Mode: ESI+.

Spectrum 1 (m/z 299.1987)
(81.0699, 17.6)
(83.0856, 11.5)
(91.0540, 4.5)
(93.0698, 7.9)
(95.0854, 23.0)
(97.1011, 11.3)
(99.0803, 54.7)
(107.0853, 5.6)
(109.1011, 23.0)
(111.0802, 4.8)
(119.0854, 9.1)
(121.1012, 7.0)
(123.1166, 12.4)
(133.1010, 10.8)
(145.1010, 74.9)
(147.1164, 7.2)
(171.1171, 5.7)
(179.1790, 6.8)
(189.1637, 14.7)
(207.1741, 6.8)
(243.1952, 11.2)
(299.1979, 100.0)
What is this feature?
Small ions: 147.1164 C11H15+, 145.1010 C11H13+, 133.1010 C10H13+, 123.1166 C9H15+, 121.1012 C9H13+, 119.0854 C9H11+, 111.0802 C7H11O+, 109.1011 C8H13+, 107.0853 C8H11+, 99.0803 C6H11O+, 97.1011 C7H13+, 95.0854 C7H11+, 93.0698 C7H9+, 91.0540 C7H7+, 83.0856 C6H11+, 81.0699 C6H9+. RT = 4.9 min

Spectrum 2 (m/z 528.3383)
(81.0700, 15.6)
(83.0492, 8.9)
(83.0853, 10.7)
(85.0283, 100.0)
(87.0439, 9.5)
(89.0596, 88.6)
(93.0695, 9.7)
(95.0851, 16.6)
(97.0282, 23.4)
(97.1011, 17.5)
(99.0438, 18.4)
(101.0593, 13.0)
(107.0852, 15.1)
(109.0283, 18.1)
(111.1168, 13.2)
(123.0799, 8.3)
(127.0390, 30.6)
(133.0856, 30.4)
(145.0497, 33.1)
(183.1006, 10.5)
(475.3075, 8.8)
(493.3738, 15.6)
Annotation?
Tentatively CCCCCCCCCCCCOC1OC(CO)C(OC2OC(CO)C(O)C(O)C2O)C(O)C1O or a related isomer (C24H46O11, [M+NH4]+). RT = 4.8 min.
Possible structures for C24H46O11 [M+NH4]+ (probability): CCCCCCCCCCCCOC1OC(COC2OC(CO)C(O)C(O)C2O)C(O)C(O)C1O (0.06); CCCCCCCCCCCCOC1OC(CO)C(OC2OC(CO)C(O)C(O)C2O)C(O)C1O (0.04); something else (0.90)
Fragment ions: 81.0700 C6H9+; 83.0492 C5H7O+; 83.0853 C6H11+; 85.0283 C4H5O2+; 87.0439 C4H7O2+; 89.0596 C4H9O2+; 93.0695 C7H9+; 95.0851 C7H11+; 97.0282 C5H5O2+; 97.1011 C7H13+; 99.0438 C5H7O2+; 101.0593 C5H9O2+; 107.0852 C8H11+; 109.0283 C6H5O2+; 111.1168 C8H15+; 123.0799 C8H11O+; 127.0390 C6H7O3+; 133.0856 C6H13O3+; 145.0497 C6H9O4+; 183.1006 C10H15O3+

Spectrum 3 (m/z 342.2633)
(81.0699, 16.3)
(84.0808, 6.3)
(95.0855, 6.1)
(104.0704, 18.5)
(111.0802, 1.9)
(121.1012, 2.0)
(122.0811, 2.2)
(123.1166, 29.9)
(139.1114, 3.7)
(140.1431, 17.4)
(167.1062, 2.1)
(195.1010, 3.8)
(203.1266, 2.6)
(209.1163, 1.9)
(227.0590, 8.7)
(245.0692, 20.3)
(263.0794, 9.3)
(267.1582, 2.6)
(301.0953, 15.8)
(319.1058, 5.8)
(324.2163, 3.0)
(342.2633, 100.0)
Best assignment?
Ion formula probably C19H36NO4+. RT = 4.3 min.
Fragment ions: 81.0699 C6H9+; 84.0808 C5H10N+; 95.0855 C7H11+; 104.0704 C4H10NO2+; 111.0802 C7H11O+; 121.1012 C9H13+; 122.0811 C4H12NO3+; 123.1166 C9H15+; 139.1114 C9H15O+; 140.1431 C9H18N+; 167.1062 C10H15O2+; 203.1266 C10H19O4+; 342.2633 C19H36NO4+ precursor

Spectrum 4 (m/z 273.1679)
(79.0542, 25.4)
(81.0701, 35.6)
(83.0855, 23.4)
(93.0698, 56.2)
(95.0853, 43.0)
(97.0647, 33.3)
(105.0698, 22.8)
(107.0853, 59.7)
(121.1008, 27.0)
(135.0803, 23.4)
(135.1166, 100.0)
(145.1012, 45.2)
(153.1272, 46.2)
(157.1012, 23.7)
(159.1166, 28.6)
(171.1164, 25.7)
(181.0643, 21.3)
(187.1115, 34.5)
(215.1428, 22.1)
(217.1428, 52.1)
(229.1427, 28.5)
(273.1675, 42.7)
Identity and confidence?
Small ions: 171.1164 C13H15+, 159.1166 C12H15+, 157.1012 C12H13+, 153.1272 C10H17O+, 145.1012 C11H13+, 135.1166 C10H15+, 121.1008 C9H13+, 107.0853 C8H11+, 105.0698 C8H9+, 97.0647 C6H9O+, 95.0853 C7H11+, 93.0698 C7H9+, 83.0855 C6H11+, 81.0701 C6H9+, 79.0542 C6H7+. RT = 3.7 min

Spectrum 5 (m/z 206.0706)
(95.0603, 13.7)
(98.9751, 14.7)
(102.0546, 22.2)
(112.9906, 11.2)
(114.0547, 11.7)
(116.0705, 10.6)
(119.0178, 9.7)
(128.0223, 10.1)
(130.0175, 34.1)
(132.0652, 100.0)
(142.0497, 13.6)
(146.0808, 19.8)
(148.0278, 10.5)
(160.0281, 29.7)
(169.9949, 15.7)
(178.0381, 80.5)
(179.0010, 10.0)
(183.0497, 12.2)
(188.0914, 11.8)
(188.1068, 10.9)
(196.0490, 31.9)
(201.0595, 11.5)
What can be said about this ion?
Losses from the precursor: C2H6O to 160.0281. Small ions: 146.0808 C6H12NO3+, 132.0652 C5H10NO3+, 116.0705 C5H10NO2+, 114.0547 C5H8NO2+, 102.0546 C4H8NO2+, 95.0603 C5H7N2+. RT = 0.4 min

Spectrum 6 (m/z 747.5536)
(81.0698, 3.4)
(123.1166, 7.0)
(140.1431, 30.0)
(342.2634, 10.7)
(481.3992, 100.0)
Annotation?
Small ions: 140.1431 C9H18N+, 123.1166 C9H15+. RT = 4.8 min

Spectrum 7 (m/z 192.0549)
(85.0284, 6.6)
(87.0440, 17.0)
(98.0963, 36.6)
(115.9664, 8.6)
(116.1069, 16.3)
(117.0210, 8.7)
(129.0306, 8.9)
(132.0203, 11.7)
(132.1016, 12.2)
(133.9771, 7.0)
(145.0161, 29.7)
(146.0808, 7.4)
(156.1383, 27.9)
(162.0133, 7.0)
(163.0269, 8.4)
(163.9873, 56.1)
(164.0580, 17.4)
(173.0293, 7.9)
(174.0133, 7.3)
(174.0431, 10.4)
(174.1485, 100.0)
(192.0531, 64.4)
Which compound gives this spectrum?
Small ions: 146.0808 C6H12NO3+, 87.0440 C4H7O2+, 85.0284 C4H5O2+. RT = 0.3 min

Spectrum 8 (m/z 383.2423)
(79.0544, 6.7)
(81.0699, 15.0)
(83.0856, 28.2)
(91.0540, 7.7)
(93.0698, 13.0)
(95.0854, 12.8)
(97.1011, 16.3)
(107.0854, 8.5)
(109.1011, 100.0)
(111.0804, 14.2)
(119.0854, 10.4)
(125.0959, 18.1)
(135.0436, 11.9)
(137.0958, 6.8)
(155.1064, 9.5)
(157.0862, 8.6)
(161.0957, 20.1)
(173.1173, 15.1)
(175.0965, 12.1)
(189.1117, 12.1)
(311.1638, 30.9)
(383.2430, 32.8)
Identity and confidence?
Ion formula probably C21H35O6+. Another ion of the same compound would help confirm this. RT = 5.0 min.
Fragment ions: 79.0544 C6H7+; 81.0699 C6H9+; 83.0856 C6H11+; 91.0540 C7H7+; 93.0698 C7H9+; 95.0854 C7H11+; 97.1011 C7H13+; 107.0854 C8H11+; 109.1011 C8H13+; 111.0804 C7H11O+; 119.0854 C9H11+; 125.0959 C8H13O+; 135.0436 C8H7O2+; 137.0958 C9H13O+; 155.1064 C9H15O2+; 157.0862 C8H13O3+; 161.0957 C11H13O+; 173.1173 C9H17O3+; 175.0965 C8H15O4+; 189.1117 C9H17O4+; 383.2430 C21H35O6+ precursor

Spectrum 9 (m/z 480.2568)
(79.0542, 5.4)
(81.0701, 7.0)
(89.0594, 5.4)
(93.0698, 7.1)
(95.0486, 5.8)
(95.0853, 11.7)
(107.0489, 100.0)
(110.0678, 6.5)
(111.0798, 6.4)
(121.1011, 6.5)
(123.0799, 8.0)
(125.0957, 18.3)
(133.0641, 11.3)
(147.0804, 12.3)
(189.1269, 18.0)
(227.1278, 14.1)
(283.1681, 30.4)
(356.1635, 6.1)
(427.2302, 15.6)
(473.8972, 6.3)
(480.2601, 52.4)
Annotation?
Likely OCC1OC(OC(CCCCc2ccc(O)cc2)CCc2ccc(O)cc2)C(O)C(O)C1O or a close isomer (C25H34O8, [M+NH4]+). Likely class: Diarylheptanoids. RT = 3.7 min.
Possible structures for C25H34O8 [M+NH4]+ (probability): OCC1OC(OC(CCCCc2ccc(O)cc2)CCc2ccc(O)cc2)C(O)C(O)C1O (0.35); something else (0.65)
Fragment ions: 79.0542 C6H7+; 81.0701 C6H9+; 89.0594 C4H9O2+; 93.0698 C7H9+; 95.0486 C6H7O+; 95.0853 C7H11+; 107.0489 C7H7O+; 111.0798 C7H11O+; 121.1011 C9H13+; 123.0799 C8H11O+; 125.0957 C8H13O+; 133.0641 C9H9O+; 147.0804 C10H11O+; 189.1269 C13H17O+; 227.1278 C12H19O4+; 283.1681 C19H23O2+; 480.2601 C25H38NO8+ precursor

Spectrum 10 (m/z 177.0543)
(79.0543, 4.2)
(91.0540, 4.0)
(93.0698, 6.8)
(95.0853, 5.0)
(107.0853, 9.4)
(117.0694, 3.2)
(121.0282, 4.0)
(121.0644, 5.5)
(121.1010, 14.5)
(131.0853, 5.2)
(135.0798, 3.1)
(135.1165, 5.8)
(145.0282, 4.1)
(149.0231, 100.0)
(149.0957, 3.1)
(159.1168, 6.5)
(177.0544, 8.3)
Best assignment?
Tentatively Monoethyl phthalate, CCOC(=O)c1ccccc1C(=O)O (C10H10O4, [M+H-H2O]+). RT = 4.7 min.
Possible structures for C10H10O4 [M+H-H2O]+ (probability): Monoethyl phthalate, CCOC(=O)c1ccccc1C(=O)O (0.63); something else (0.37)
Fragment ions: 79.0543 C6H7+ (C4H2O3 lost); 91.0540 C7H7+ (C3H2O3 lost); 93.0698 C7H9+ (C3O3 lost); 121.0282 C7H5O2+ (C3H4O lost); 121.0644 C8H9O+ (C2O2 lost); 145.0282 C9H5O2+ (CH4O lost); 149.0231 C8H5O3+ (C2H4 lost); 177.0544 C10H9O3+ precursor

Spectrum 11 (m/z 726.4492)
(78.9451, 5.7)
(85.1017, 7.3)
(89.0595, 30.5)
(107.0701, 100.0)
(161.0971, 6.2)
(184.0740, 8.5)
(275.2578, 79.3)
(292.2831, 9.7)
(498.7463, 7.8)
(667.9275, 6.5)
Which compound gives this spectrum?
Small ions: 107.0701 C4H11O3+, 89.0595 C4H9O2+. Often a marker: 89.0595 (polyethylene glycol unit); isomers are possible. RT = 5.0 min

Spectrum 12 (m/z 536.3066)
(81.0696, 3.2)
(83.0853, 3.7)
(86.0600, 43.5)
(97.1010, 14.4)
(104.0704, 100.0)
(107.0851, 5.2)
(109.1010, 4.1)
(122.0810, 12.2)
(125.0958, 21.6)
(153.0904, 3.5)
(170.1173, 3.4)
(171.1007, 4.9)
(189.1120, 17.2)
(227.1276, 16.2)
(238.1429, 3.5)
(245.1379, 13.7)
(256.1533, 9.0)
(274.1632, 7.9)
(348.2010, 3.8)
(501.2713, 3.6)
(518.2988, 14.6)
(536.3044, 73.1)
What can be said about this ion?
C25H46NO11+; most likely C25H45NO11 as [M+H]+. No structure assigned. RT = 4.0 min.
Fragment ions: 86.0600 C4H8NO+; 97.1010 C7H13+; 104.0704 C4H10NO2+; 107.0851 C8H11+; 109.1010 C8H13+; 122.0810 C4H12NO3+; 125.0958 C8H13O+; 171.1007 C9H15O3+; 189.1120 C9H17O4+; 227.1276 C12H19O4+; 245.1379 C12H21O5+; 256.1533 C13H22NO4+; 536.3044 C25H46NO11+ precursor

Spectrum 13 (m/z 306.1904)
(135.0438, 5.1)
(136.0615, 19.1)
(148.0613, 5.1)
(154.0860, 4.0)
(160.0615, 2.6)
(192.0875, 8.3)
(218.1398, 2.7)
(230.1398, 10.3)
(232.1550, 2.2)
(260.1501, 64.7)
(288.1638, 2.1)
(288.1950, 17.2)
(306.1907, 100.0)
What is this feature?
Small ions: 148.0613 C6H6N5+, 136.0615 C5H6N5+. Often a marker: 136.0615 (protonated adenine); isomers are possible. RT = 4.1 min

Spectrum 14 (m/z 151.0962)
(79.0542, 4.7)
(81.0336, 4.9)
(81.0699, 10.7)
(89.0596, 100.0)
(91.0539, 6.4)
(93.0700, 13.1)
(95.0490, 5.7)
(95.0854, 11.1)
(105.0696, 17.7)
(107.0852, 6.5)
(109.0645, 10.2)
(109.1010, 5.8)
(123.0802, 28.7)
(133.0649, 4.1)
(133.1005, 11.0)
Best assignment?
Composition C6H15O4+; not identified further. May be an in-source fragment. RT = 5.1 min

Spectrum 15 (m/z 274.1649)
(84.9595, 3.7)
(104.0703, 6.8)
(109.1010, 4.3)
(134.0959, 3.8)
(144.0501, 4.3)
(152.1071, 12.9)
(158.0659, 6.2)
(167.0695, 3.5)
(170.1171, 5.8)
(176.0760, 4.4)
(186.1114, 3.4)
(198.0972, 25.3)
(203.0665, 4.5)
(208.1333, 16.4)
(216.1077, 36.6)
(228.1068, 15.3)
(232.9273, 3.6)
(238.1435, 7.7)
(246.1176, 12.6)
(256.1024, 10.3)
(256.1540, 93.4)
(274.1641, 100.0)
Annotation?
A weak lead: CAR 6:1;O, C13H23NO5, [M+H]+. A better scan would help confirm this. RT = 0.6 min.
Fragment ions: 104.0703 C4H10NO2+; 109.1010 C8H13+; 134.0959 C9H12N+; 152.1071 C9H14NO+; 170.1171 C9H16NO2+; 208.1333 C12H18NO2+ (CH6O3 lost); 238.1435 C13H20NO3+ (2 H2O lost); 256.1540 C13H22NO4+ (H2O lost); 274.1641 C13H24NO5+ precursor

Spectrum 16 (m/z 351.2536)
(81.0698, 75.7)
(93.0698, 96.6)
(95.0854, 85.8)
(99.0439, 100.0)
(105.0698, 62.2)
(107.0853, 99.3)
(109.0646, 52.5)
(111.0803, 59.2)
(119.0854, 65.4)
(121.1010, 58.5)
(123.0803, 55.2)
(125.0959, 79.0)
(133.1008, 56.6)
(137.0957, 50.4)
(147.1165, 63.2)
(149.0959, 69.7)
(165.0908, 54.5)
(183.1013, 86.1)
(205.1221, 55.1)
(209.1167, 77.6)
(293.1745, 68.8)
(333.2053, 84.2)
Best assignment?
Ion formula probably C21H35O4+. RT = 4.0 min.
Fragment ions: 81.0698 C6H9+; 93.0698 C7H9+; 95.0854 C7H11+; 99.0439 C5H7O2+; 105.0698 C8H9+; 107.0853 C8H11+; 109.0646 C7H9O+; 111.0803 C7H11O+; 119.0854 C9H11+; 121.1010 C9H13+; 123.0803 C8H11O+; 125.0959 C8H13O+; 133.1008 C10H13+; 137.0957 C9H13O+; 147.1165 C11H15+; 149.0959 C10H13O+; 165.0908 C10H13O2+; 183.1013 C10H15O3+; 205.1221 C13H17O2+; 209.1167 C12H17O3+; 293.1745 C17H25O4+ (C4H10 lost)

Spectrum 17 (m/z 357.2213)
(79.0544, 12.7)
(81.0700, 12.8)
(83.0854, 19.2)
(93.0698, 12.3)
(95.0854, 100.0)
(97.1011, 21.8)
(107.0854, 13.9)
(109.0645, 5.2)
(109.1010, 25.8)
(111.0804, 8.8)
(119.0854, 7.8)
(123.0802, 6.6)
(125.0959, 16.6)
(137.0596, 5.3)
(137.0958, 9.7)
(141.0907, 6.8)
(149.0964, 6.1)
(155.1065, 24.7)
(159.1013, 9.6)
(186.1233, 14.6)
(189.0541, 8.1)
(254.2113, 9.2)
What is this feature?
Small ions: 159.1013 C8H15O3+, 155.1065 C9H15O2+, 149.0964 C10H13O+, 141.0907 C8H13O2+, 137.0958 C9H13O+, 137.0596 C8H9O2+, 125.0959 C8H13O+, 123.0802 C8H11O+, 119.0854 C9H11+, 111.0804 C7H11O+, 109.1010 C8H13+, 109.0645 C7H9O+, 107.0854 C8H11+, 97.1011 C7H13+, 95.0854 C7H11+, 93.0698 C7H9+, 83.0854 C6H11+, 81.0700 C6H9+, 79.0544 C6H7+. RT = 4.2 min

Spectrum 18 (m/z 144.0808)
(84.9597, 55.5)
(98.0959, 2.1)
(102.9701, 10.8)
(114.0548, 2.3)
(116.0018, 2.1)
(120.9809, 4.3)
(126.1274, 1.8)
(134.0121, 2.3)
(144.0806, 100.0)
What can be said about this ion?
Ion formula probably C10H10N+. RT = 1.5 min

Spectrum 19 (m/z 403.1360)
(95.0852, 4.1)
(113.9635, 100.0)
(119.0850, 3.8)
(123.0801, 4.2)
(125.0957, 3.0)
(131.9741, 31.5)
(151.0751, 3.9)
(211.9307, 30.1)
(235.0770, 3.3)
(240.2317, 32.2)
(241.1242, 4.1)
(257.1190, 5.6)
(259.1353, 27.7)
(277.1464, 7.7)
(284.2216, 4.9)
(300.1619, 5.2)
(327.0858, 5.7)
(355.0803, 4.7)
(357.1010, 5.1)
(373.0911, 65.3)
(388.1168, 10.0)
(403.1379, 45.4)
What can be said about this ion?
Probably not a sample metabolite as such: iron adduct ion, FeC16H31N2O4S+. RT = 4.7 min

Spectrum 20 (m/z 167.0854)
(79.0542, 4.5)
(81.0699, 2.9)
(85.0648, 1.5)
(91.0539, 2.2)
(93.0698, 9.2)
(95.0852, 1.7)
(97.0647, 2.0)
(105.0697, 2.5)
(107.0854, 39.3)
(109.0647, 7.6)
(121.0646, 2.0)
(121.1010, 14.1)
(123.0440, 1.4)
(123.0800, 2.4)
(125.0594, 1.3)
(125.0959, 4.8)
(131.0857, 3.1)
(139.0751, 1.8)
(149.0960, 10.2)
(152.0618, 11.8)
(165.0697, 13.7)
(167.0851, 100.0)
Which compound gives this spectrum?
Ion formula probably C13H11+. A better scan would help confirm this. RT = 4.7 min

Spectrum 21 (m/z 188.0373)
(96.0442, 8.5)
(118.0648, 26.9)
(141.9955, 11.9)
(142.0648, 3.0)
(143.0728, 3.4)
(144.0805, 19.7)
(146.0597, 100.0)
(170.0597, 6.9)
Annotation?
Probably not a sample metabolite as such: calcium adduct ion, CaC9H10NO+. RT = 0.8 min

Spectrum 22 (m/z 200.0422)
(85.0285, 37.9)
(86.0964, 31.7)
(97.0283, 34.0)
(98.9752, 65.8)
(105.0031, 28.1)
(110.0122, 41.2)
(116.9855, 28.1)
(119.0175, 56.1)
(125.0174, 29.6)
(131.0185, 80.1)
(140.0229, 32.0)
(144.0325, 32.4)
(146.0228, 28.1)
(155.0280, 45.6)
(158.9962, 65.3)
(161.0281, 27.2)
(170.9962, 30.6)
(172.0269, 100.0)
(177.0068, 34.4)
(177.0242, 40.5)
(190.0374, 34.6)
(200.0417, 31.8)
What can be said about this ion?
Small ions: 97.0283 C5H5O2+. RT = 0.4 min

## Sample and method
Study organism: Homo sapiens
MS platform: Q Exactive
Preparation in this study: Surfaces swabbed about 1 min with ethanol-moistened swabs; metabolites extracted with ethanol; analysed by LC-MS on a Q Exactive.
Extract: ethanol
Setting: house
Material: surface swab
Data set: Homechem LCMS data
Repository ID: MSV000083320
